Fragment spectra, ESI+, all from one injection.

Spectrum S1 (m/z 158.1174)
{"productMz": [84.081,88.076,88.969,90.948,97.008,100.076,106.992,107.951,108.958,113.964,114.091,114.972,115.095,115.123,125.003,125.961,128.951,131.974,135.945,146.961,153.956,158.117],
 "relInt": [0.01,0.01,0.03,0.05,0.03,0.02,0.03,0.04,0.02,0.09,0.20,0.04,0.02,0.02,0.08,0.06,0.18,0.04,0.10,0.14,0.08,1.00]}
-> Ion formula C8H16NO2+; adduct and structure open. This scan alone may not settle the call. tR 0.3 min.

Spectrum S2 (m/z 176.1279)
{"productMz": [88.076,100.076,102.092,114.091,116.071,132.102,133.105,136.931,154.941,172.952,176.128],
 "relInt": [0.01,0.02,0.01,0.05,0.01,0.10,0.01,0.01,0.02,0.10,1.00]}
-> C8H18NO3+; most likely C8H17NO3 as [M+H]+. No structure assigned. tR 0.3 min.
Chance of each structure for C8H18NO3 [M]+: 2-[4-(2-hydroxyethyl)morpholin-4-ium-4-yl]ethanol, OCC[N+]1(CCO)CCOCC1 0.10; something else 0.90
Annotated peaks: 176.128 C8H18NO3+ (precursor); 132.102 C6H14NO2+; 116.071 C5H10NO2+; 114.091 C6H12NO+; 102.092 C5H12NO+; 100.076 C5H10NO+; 88.076 C4H10NO+

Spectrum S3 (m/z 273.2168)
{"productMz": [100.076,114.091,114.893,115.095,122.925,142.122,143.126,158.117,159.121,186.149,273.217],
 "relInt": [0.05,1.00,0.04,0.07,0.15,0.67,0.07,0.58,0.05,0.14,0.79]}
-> Tentative formulas, best first: C14H29N2O3+ (score 0.38, explains 62%). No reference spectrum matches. tR 0.3 min.

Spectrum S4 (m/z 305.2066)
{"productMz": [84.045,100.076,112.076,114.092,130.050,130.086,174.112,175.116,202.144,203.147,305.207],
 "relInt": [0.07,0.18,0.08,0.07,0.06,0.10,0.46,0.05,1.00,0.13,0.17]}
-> Low-mass fragments fit 130.050 C5H8NO3+, 84.045 C4H6NO+. Tentative formulas, best first: C14H29N2O5+ (score 0.18, explains 74%). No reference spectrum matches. tR 0.4 min.

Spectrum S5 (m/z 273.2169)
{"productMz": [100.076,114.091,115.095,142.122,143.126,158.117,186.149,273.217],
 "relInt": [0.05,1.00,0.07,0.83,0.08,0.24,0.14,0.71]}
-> Tentative formulas, best first: C14H29N2O3+ (score 0.59, explains 77%). The first would be C14H28N2O3 as [M+H]+. If C14H29N2O3+: peaks explained: 186.149 C10H20NO2+, 158.117 C8H16NO2+, 142.122 C8H16NO+, 114.091 C6H12NO+, 100.076 C5H10NO+. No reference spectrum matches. tR 0.4 min.

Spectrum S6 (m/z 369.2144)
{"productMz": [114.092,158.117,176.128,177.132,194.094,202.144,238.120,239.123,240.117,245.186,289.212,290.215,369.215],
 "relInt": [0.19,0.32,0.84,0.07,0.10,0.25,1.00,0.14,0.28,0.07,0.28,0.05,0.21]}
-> Tentative formulas, best first: C17H29N4O5+ (score 0.13, explains 66%). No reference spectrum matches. tR 0.4 min.

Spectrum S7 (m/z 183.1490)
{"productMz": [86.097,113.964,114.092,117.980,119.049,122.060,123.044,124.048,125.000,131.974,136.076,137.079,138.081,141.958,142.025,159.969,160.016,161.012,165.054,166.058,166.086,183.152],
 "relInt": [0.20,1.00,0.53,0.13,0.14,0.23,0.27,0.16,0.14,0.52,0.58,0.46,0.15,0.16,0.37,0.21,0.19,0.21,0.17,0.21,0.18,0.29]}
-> Ion formula C10H19N2O+; adduct and structure open. This scan alone may not settle the call. Much of the strong signal is not assigned to this ion. tR 0.4 min.

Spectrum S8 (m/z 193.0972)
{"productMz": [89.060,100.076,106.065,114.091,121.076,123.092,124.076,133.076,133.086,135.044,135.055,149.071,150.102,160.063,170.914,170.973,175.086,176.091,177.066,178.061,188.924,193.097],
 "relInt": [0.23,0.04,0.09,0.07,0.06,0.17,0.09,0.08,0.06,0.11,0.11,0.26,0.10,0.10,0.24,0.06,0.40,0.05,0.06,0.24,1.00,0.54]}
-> C10H13N2O2+; most likely C10H12N2O2 as [M+H]+. No structure assigned. tR 0.5 min.

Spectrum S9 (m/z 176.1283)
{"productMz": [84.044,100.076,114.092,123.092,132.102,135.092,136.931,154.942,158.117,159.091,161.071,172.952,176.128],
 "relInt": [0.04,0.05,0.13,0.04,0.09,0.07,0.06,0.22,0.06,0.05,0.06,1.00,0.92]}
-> C8H18NO3+; most likely C8H17NO3 as [M+H]+. No structure assigned. Much of the strong signal is not assigned to this ion. tR 0.5 min.

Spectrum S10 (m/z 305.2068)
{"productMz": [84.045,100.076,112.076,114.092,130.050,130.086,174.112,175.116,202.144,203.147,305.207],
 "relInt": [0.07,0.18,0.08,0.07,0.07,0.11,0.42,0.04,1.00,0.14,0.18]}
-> Low-mass fragments fit 130.050 C5H8NO3+, 84.045 C4H6NO+. Tentative formulas, best first: C14H29N2O5+ (score 0.21, explains 74%). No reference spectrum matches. tR 0.5 min.

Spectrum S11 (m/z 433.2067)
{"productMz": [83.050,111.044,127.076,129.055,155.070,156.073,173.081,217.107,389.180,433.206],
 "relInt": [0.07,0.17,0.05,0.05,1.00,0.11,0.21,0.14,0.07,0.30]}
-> [M+H]+ of C20H32O10; best candidate, uncertain: 1,4,7,14,17,20-hexaoxacyclohexacosane-8,13,21,26-tetrone, O=C1CCCCC(=O)OCCOCCOC(=O)CCCCC(=O)OCCOCCO1. Likely class: Carboxylic acids and derivatives. tR 0.5 min.
Chance of each structure for C20H32O10 [M+H]+: 1,4,7,14,17,20-hexaoxacyclohexacosane-8,13,21,26-tetrone, O=C1CCCCC(=O)OCCOCCOC(=O)CCCCC(=O)OCCOCCO1 0.67; something else 0.33
Annotated peaks: 433.206 C20H33O10+ (precursor); 389.180 C18H29O9+; 217.107 C10H17O5+; 173.081 C8H13O4+; 129.055 C6H9O3+; 127.076 C7H11O2+; 111.044 C6H7O2+; 83.050 C5H7O+

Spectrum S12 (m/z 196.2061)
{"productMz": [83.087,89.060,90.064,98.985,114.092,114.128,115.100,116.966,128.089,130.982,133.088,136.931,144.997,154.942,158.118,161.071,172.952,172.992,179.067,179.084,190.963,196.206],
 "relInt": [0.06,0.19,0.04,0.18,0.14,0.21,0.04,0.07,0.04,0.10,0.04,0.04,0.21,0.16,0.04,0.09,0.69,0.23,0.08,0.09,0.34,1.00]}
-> Tentative composition C13H26N+. This scan alone may not settle the call. Much of the strong signal is not assigned to this ion. tR 0.5 min.

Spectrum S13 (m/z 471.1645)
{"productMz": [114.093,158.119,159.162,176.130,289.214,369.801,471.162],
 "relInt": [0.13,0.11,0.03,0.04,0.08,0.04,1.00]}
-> Low-mass fragments fit 158.119 C8H16NO2+, 114.093 C6H12NO+. Formula: undetermined. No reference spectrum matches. tR 0.5 min.

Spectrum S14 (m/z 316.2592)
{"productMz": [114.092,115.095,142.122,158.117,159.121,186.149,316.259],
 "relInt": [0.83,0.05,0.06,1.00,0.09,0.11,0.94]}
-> Tentative formulas, best first: C16H34N3O3+ (score 0.15, explains 84%). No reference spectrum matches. tR 0.6 min.

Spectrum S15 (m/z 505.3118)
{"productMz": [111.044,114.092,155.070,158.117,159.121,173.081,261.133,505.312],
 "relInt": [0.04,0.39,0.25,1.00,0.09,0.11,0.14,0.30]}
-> Tentative composition C24H45N2O9+. tR 0.6 min.
Annotated peaks: 505.312 C24H45N2O9+ (precursor); 261.133 C12H21O6+; 173.081 C8H13O4+; 158.117 C8H16NO2+; 114.092 C6H12NO+; 111.044 C6H7O2+

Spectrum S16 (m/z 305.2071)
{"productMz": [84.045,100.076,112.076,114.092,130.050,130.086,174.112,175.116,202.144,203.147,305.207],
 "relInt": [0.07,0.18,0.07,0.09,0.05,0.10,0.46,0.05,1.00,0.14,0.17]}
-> Low-mass fragments fit 130.050 C5H8NO3+, 84.045 C4H6NO+. Tentative formulas, best first: C14H29N2O5+ (score 0.35, explains 77%). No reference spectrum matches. tR 0.6 min.

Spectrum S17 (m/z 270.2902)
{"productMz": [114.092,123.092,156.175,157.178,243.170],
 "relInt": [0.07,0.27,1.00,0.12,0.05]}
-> Tentative composition C16H36N3+. tR 0.6 min.
Annotated peaks: 156.175 C10H22N+

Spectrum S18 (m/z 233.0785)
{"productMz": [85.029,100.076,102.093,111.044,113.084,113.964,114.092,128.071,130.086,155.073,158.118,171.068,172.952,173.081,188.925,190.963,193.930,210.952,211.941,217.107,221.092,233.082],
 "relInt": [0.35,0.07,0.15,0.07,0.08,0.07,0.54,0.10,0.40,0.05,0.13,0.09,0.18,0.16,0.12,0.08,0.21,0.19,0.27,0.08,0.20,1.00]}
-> Low-mass fragments fit 85.029 C4H5O2+. Formula: undetermined. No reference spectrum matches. tR 0.6 min.

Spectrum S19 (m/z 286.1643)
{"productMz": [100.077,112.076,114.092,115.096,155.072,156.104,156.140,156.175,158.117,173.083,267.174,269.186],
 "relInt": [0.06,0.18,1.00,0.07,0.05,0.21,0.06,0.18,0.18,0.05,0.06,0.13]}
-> Low-mass fragments fit 156.175 C10H22N+, 156.140 C9H18NO+, 100.077 C5H10NO+. Tentative formulas, best first: C14H24NO5+ (score 0.24, explains 61%). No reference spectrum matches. tR 0.6 min.

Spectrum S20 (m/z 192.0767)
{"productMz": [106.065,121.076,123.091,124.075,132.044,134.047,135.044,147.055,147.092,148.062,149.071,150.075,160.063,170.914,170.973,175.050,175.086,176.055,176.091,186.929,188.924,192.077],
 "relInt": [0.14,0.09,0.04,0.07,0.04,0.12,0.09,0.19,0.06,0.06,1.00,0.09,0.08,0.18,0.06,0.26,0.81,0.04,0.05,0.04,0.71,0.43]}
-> C9H10N3O2+; most likely C9H9N3O2 as [M+H]+. No structure assigned. tR 0.6 min.
Annotated peaks: 192.077 C9H10N3O2+ (precursor); 175.050 C9H7N2O2+; 149.071 C8H9N2O+; 147.055 C8H7N2O+; 134.047 C7H6N2O+•; 132.044 C8H6NO+; 124.075 C7H10NO+; 121.076 C7H9N2+; 106.065 C7H8N+

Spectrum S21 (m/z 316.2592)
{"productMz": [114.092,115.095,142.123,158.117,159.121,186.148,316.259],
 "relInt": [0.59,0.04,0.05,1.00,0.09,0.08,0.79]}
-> Tentative formulas, best first: C16H34N3O3+ (score 0.12, explains 78%). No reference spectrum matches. tR 0.6 min.

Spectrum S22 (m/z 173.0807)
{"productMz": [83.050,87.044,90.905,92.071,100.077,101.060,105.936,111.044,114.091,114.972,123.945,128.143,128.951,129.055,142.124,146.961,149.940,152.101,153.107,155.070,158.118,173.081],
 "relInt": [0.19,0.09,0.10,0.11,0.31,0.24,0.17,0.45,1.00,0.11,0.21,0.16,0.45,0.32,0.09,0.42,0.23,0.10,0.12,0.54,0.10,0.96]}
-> Ion formula C8H13O4+; adduct and structure open. This scan alone may not settle the call. Much of the strong signal is not assigned to this ion. tR 0.7 min.

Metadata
Source: Homo sapiens
Acquired on: Q Exactive
Study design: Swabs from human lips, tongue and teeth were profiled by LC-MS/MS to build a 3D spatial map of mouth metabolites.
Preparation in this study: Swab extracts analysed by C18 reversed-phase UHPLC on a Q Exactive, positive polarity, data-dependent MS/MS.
Method: C18 RP-UHPLC, Q Exactive, positive mode
Material: mouth swab
Project: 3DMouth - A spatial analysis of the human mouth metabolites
